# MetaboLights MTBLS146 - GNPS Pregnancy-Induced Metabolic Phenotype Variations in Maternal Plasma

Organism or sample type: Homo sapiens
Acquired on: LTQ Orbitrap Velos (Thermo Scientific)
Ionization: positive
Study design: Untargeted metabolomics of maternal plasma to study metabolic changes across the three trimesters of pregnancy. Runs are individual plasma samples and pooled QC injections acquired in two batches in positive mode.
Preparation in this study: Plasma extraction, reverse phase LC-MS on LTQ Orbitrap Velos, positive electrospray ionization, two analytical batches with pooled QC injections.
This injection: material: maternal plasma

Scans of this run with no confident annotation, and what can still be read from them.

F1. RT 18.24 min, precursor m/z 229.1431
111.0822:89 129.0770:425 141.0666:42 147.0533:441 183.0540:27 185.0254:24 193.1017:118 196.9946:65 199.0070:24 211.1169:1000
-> The ion is C12H21O4+. A better scan would help confirm this. Much of the strong signal is not assigned to this ion.

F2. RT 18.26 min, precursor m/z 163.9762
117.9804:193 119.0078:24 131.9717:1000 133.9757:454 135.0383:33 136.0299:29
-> Likely inorganic or metal-containing ion. A better scan would help confirm this.

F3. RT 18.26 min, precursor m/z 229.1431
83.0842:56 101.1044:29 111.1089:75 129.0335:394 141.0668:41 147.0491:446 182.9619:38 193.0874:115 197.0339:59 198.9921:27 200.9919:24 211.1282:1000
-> Ion formula probably C12H21O4+. A better scan would help confirm this. Much of the strong signal is not assigned to this ion.

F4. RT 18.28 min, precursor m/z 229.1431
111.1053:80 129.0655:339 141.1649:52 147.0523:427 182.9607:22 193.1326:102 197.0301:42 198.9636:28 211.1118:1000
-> Ion formula probably C12H21O4+. A better scan would help confirm this. Much of the strong signal is not assigned to this ion.

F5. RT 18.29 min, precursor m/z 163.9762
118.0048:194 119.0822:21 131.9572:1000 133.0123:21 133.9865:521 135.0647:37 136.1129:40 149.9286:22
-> Likely inorganic or metal-containing ion. A better scan would help confirm this.

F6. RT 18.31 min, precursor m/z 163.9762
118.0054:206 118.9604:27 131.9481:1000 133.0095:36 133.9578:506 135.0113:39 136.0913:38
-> Likely inorganic or metal-containing ion.

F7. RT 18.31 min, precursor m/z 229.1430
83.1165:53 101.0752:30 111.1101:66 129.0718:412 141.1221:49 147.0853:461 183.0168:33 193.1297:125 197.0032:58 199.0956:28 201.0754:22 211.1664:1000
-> The ion is C12H21O4+. A better scan would help confirm this. Much of the strong signal is not assigned to this ion.

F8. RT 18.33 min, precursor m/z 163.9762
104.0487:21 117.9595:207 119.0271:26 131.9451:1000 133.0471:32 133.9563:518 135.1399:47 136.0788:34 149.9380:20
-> Likely inorganic or metal-containing ion. A better scan would help confirm this.

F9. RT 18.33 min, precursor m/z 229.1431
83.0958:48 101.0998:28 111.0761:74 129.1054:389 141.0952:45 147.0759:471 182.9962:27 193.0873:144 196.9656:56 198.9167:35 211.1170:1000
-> Ion formula probably C12H21O4+. A better scan would help confirm this. Much of the strong signal is not assigned to this ion.

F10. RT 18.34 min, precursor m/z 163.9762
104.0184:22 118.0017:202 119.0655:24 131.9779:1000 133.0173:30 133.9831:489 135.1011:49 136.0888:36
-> Likely inorganic or metal-containing ion. A better scan would help confirm this.

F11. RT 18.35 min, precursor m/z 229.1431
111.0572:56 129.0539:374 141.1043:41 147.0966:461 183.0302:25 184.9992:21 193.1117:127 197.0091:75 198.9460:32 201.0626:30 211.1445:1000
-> Ion formula probably C12H21O4+. A better scan would help confirm this. Much of the strong signal is not assigned to this ion.

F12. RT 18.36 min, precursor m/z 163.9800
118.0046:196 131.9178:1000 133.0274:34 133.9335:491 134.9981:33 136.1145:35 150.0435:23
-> Likely inorganic or metal-containing ion.

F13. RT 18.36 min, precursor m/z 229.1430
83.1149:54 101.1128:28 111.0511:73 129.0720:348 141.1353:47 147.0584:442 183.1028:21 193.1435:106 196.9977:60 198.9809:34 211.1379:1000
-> Ion formula probably C12H21O4+. A better scan would help confirm this. Much of the strong signal is not assigned to this ion.

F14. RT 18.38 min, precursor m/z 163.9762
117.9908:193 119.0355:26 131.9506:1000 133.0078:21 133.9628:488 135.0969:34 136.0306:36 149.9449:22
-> Likely inorganic or metal-containing ion. A better scan would help confirm this.

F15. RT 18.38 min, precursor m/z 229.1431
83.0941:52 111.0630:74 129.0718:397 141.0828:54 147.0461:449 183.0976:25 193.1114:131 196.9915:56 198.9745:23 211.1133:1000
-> Ion formula probably C12H21O4+. A better scan would help confirm this. Much of the strong signal is not assigned to this ion.

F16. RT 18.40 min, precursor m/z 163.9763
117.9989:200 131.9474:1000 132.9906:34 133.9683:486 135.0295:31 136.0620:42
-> Likely inorganic or metal-containing ion. A better scan would help confirm this.
